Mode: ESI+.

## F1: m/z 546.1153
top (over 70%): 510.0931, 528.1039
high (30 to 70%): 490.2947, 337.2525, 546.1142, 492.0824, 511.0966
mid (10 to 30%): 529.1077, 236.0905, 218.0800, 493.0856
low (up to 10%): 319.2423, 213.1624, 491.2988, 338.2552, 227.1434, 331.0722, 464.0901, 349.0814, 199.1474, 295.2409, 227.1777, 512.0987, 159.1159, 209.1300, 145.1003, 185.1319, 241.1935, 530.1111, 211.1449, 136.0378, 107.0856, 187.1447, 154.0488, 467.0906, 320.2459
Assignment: C27H20N3O10+; most likely C27H19N3O10 as [M+H]+. No structure assigned. (p = 0.83). Observed at 5.1 min.
Annotated peaks: m/z 546.1142 C27H20N3O10+ precursor; m/z 528.1039 C27H18N3O9+ (H2O lost); m/z 510.0931 C27H16N3O8+ (2 H2O lost); m/z 492.0824 C27H14N3O7+ (3 H2O lost); m/z 464.0901 C24H18NO9+ (C3H2N2O lost); m/z 218.0800 C12H12NO3+
Structure candidates for C27H19N3O10 [M+H]+, most likely first: O=C(O)c1cc(N=C2C=C(Nc3ccc(O)c(C(=O)O)c3)C(=Nc3ccc(O)c(C(=O)O)c3)C=C2O)ccc1O (16%); not listed (84%)

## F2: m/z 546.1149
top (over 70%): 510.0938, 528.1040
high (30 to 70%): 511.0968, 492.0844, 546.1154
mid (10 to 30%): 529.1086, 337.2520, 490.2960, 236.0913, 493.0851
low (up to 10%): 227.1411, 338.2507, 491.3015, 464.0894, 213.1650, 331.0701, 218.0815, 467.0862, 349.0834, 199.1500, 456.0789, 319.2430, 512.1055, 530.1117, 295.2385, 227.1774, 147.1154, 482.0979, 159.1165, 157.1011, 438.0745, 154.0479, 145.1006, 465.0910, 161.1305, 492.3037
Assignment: C27H20N3O10+; most likely C27H19N3O10 as [M+H]+. No structure assigned. (p = 0.84). Observed at 5.1 min.
Annotated peaks: m/z 546.1154 C27H20N3O10+ precursor; m/z 528.1040 C27H18N3O9+ (H2O lost); m/z 510.0938 C27H16N3O8+ (2 H2O lost); m/z 467.0862 C26H15N2O7+ (CH5NO3 lost); m/z 456.0789 C24H14N3O7+ (C3H6O3 lost); m/z 218.0815 C12H12NO3+
Structure candidates for C27H19N3O10 [M+H]+, most likely first: O=C(O)c1cc(N=C2C=C(Nc3ccc(O)c(C(=O)O)c3)C(=Nc3ccc(O)c(C(=O)O)c3)C=C2O)ccc1O (16%); not listed (84%)

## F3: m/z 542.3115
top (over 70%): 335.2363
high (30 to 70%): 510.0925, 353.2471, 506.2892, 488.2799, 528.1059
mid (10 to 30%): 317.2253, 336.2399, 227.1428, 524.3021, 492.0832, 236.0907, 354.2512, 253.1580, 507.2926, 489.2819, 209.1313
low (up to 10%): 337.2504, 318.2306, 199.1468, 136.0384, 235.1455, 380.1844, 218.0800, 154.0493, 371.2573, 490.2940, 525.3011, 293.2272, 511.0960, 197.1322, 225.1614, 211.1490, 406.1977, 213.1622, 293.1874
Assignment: Tentative composition C31H44NO7+. Class: Steroids and steroid derivatives. (p = 0.54). Observed at 5.1 min.
Annotated peaks: m/z 524.3021 C31H42NO6+ (H2O lost); m/z 506.2892 C31H40NO5+ (2 H2O lost); m/z 488.2799 C31H38NO4+ (3 H2O lost); m/z 380.1844 C23H26NO4+; m/z 371.2573 C24H35O3+; m/z 353.2471 C24H33O2+; m/z 337.2504 C24H33O+; m/z 335.2363 C24H31O+; m/z 317.2253 C24H29+; m/z 293.2272 C22H29+; m/z 293.1874 C21H25O+; m/z 253.1580 C18H21O+; m/z 236.0907 C12H14NO4+; m/z 235.1455 C18H19+; m/z 227.1428 C16H19O+; m/z 225.1614 C17H21+; m/z 218.0800 C12H12NO3+; m/z 213.1622 C16H21+; m/z 209.1313 C16H17+; m/z 199.1468 C15H19+; m/z 197.1322 C15H17+; m/z 154.0493 C7H8NO3+; m/z 136.0384 C7H6NO2+
Structure candidates for C31H43NO7 [M+H]+, most likely first: Cc1ccc(OC(=O)CCC(C)C2CCC3C4C(=O)CC5CC(O)CCC5(C)C4CC(O)C23C)c([N+](=O)[O-])c1 (in silico) (7%); CC(CCC(=O)Nc1ccc(O)c(C(=O)O)c1)C1CCC2C3C(=O)CC4CC(O)CCC4(C)C3CC(O)C12C (in silico) (3%); not listed (90%)

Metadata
Sample origin: Homo sapiens
Mass spectrometer: impact
Run details: material: feces; clinical group: ulcerative colitis; treatment: surgery (ileocolonic resection or colectomy)
Study: SEED Grants - IBD Fecal
Keywords: GNPS, IBD, Fecal, Metabolomics
